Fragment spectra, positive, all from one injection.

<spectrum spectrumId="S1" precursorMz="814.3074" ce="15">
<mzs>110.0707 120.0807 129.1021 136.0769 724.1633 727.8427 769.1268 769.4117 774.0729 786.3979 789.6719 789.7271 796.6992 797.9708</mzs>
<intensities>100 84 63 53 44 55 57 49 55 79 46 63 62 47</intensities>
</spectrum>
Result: Fragments with one fitting formula: 120.0807 C8H10N+, 110.0707 C5H8N3+. No confident formula. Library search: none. The spectrum may be mixed. RT = 11.2 min

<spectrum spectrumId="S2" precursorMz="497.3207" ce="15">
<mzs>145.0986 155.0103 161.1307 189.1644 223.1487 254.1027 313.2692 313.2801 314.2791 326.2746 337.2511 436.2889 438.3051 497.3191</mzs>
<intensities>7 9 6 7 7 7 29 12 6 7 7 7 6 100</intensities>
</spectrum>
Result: No confident formula. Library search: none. RT = 11.3 min

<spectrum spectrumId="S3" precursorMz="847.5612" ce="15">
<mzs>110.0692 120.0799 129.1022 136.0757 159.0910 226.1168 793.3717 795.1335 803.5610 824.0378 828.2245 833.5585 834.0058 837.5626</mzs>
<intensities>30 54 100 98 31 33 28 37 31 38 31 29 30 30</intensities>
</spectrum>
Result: Fragments with one fitting formula: 159.0910 C10H11N2+. No confident formula. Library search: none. The spectrum may be mixed. RT = 11.2 min

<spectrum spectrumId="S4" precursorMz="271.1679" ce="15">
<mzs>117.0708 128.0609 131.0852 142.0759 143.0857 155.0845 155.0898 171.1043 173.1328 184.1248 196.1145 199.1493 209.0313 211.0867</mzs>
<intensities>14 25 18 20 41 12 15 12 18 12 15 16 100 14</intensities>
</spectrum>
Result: Ion formula probably C18H23O2+. Some main peaks are unassigned, so the spectrum may be mixed. RT = 11.3 min

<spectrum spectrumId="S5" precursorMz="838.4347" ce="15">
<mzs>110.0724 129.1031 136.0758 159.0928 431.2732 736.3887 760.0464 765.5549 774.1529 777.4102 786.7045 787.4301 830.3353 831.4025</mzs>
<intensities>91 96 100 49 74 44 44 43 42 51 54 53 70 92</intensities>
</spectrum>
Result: Fragments with one fitting formula: 136.0758 C8H10NO+, 129.1031 C6H13N2O+. No confident formula. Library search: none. The spectrum may be mixed. RT = 11.1 min

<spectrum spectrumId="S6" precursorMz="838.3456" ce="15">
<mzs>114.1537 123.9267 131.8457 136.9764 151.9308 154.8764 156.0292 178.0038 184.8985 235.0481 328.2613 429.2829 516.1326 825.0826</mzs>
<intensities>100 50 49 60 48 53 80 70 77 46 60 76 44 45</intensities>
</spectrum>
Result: No confident formula. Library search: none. The spectrum may be mixed. RT = 11.3 min

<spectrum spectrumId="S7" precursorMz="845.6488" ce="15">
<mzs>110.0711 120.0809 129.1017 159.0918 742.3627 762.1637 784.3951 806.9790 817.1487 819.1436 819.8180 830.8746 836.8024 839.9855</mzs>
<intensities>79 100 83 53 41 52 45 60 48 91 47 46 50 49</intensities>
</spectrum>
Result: Fragments with one fitting formula: 159.0918 C10H11N2+, 120.0809 C8H10N+, 110.0711 C5H8N3+. No confident formula. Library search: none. The spectrum may be mixed. RT = 11.1 min

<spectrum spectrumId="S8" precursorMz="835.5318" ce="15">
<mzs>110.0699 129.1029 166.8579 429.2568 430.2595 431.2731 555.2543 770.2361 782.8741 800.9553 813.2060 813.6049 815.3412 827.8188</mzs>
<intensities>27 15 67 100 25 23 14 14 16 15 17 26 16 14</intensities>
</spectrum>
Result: Fragments with one fitting formula: 129.1029 C6H13N2O+. No confident formula. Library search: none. The spectrum may be mixed. RT = 11.3 min

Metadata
Instrument: Waters SYNAPT G2-S
